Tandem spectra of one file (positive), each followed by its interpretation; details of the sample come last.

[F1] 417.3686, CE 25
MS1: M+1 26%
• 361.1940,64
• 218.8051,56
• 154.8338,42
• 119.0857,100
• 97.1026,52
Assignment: Best ion formula, uncertain: C23H49N2O4+. Some main peaks are unassigned, so the spectrum may be mixed. Retention time: 2.9 min.

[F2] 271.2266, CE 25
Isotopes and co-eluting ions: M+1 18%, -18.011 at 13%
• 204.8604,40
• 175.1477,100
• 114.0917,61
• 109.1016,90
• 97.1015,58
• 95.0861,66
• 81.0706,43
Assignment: Ion formula C16H31O3+; adduct and structure open. (p = 0.99). Retention time: 2.8 min.
Fragment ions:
- 109.1016: C8H13+
- 97.1015: C7H13+
- 95.0861: C7H11+
- 81.0706: C6H9+

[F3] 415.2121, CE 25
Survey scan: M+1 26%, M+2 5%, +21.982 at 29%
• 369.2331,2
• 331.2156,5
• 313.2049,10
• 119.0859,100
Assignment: Best ion formula, uncertain: C24H31O6+. This scan alone may not settle the call. (p = 0.90). Retention time: 2.8 min.
Ranked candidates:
- 0.28 Schizandrin, COc1cc2c(c(OC)c1OC)-c1c(cc(OC)c(OC)c1OC)CC(C)(O)C(C)C2 as [M+H-H2O]+
- 0.05 Dimethyldibenzylidene sorbitol, Cc1ccc(C2OC3COC(c4ccc(C)c(C)c4)OC3C(C(O)CO)O2)cc1C as [M+H]+
- 0.03 CCc1ccc(C2OC3COC(c4ccc(CC)cc4)OC3C(C(O)CO)O2)cc1 as [M+H]+
- 0.64 none of these
Fragment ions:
- 119.0859: C9H11+

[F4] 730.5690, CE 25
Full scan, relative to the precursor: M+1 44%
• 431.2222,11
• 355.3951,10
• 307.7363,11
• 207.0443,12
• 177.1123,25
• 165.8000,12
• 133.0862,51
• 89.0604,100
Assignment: [M+NH4]+ of C37H76O12; a weak lead is CCCCCCCCCCCCCCCOCCOCCOCCOCCOCCOCCOCCOCCOCCOCCOCCO or something close to it. (p = 0.50). Retention time: 2.8 min.
Ranked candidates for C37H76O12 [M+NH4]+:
- 0.50 CCCCCCCCCCCCCCCOCCOCCOCCOCCOCCOCCOCCOCCOCCOCCOCCO
- 0.50 none of these
Fragment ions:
- 355.3951: C24H51O+
- 177.1123: C8H17O4+
- 133.0862: C6H13O3+
- 89.0604: C4H9O2+

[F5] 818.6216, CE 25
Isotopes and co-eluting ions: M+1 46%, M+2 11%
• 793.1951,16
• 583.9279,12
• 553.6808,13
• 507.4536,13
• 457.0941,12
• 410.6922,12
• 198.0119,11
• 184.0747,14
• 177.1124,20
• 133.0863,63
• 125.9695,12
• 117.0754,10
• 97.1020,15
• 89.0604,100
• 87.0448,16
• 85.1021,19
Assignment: Likely formula C41H84O14 ([M+NH4]+, ion C41H88NO14+). (p = 0.79). Retention time: 2.7 min.
Ranked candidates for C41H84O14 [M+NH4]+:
- 0.50 CCCCCCCCCCCCCCCOCCOCCOCCOCCOCCOCCOCCOCCOCCOCCOCCOCCOCCO
- 0.50 none of these
Fragment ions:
- 184.0747: C9H12O4+•
- 177.1124: C8H17O4+
- 133.0863: C6H13O3+
- 97.1020: C7H13+
- 89.0604: C4H9O2+
- 87.0448: C4H7O2+
- 85.1021: C6H13+

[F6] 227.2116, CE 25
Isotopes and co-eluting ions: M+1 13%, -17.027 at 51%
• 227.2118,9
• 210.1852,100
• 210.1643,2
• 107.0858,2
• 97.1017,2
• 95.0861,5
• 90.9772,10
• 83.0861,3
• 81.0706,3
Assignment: Tentatively the lipid FA 10:1 amide of 1,3-diaminopropane (C13H26N2O, [M+H]+). (p = 0.50). Retention time: 2.8 min.
Fragment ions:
- 227.2118: C13H27N2O+ precursor
- 210.1852: C13H24NO+
- 95.0861: C7H11+

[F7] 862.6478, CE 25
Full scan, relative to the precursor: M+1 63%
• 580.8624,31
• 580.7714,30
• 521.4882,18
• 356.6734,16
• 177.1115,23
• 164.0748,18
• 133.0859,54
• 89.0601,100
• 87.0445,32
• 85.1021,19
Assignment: Likely formula C43H88O15 ([M+NH4]+, ion C43H92NO15+). Likely class: Organooxygen compounds. This scan alone may not settle the call. (p = 0.85). Retention time: 2.7 min.
Ranked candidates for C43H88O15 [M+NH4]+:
- 0.15 CCCCCCCCCCCCCCCOCCOCCOCCOCCOCCOCCOCCOCCOCCOCCOCCOCCOCCOCCO
- 0.04 CCCCCCCCCCCCCOCC(C)OCC(C)OCCOCCOCCOCCOCCOCCOCCOCCOCCOCCOCCOCCO (in silico)
- 0.81 none of these
Fragment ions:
- 133.0859: C6H13O3+
- 89.0601: C4H9O2+
- 87.0445: C4H7O2+
- 85.1021: C6H13+

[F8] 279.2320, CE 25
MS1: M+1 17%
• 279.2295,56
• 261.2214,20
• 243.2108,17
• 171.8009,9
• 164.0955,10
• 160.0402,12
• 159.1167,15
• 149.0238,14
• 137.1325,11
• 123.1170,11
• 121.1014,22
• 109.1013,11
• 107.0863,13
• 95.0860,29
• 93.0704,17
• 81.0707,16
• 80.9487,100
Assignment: Losses from the precursor: 2 H2O to 243.2108. Fragments with one fitting formula: 123.1170 C9H15+, 121.1014 C9H13+, 109.1013 C8H13+, 107.0863 C8H11+, 95.0860 C7H11+, 93.0704 C7H9+, 81.0707 C6H9+. Retention time: 2.7 min.

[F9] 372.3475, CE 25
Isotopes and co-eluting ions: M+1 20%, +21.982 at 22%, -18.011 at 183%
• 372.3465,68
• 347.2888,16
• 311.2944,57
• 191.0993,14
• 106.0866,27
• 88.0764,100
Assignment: Fragments with one fitting formula: 106.0866 C4H12NO2+, 88.0764 C4H10NO+. Retention time: 2.7 min.

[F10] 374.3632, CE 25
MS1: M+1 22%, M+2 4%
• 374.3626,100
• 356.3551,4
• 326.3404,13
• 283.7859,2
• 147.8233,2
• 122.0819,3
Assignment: Best ion formula, uncertain: C22H48NO3+. Retention time: 2.7 min.

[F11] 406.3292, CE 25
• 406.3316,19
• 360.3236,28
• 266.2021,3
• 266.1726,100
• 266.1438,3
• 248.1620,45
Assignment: Best ion formula, uncertain: C23H45NNaO3+. This scan alone may not settle the call. The spectrum may be mixed. Retention time: 2.9 min.

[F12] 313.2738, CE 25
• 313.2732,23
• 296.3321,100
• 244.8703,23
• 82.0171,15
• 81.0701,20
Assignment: Best ion formula, uncertain: C19H37O3+. This scan alone may not settle the call. Some main peaks are unassigned, so the spectrum may be mixed. The spectrum may be mixed. Retention time: 2.7 min.

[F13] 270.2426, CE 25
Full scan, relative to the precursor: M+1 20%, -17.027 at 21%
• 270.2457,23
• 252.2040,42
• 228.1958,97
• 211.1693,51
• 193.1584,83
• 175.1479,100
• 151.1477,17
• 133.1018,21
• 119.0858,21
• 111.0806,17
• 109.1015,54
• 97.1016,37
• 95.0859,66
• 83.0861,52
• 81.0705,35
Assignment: Ion formula C16H32NO2+; adduct and structure open. (p = 0.98). Retention time: 2.9 min.
Fragment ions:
- 270.2457: C16H32NO2+ precursor
- 211.1693: C13H23O2+
- 133.1018: C10H13+
- 119.0858: C9H11+
- 111.0806: C7H11O+
- 109.1015: C8H13+
- 97.1016: C7H13+
- 95.0859: C7H11+
- 83.0861: C6H11+
- 81.0705: C6H9+

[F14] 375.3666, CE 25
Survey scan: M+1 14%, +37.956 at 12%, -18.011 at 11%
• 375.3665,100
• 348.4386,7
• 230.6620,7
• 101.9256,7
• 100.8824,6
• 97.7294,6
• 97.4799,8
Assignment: Best ion formula, uncertain: C22H48NO3+. What was isolated is the M+1 isotope of that ion. Retention time: 2.7 min.

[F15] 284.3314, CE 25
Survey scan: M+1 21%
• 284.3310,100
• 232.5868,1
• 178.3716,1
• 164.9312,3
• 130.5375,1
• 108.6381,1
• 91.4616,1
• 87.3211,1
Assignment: Best ion formula, uncertain: C19H42N+. This scan alone may not settle the call. Retention time: 2.8 min.

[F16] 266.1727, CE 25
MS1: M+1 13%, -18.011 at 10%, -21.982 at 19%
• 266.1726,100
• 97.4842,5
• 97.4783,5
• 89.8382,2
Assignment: Best ion formula, uncertain: C13H25NNaO3+. Another ion of the same compound would help confirm this. Retention time: 2.8 min.

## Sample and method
Organism or sample type: Homo sapiens
MS platform: Thermo Q Exactive Orbitrap
This injection: blank injection
Run details: strain: RCC4; genotype: control shRNA (shNC); medium: DMEM with 10% fetal bovine serum; extract: methanol-chloroform lipid extraction; method: positive ion mode; material: renal cancer cells
Title: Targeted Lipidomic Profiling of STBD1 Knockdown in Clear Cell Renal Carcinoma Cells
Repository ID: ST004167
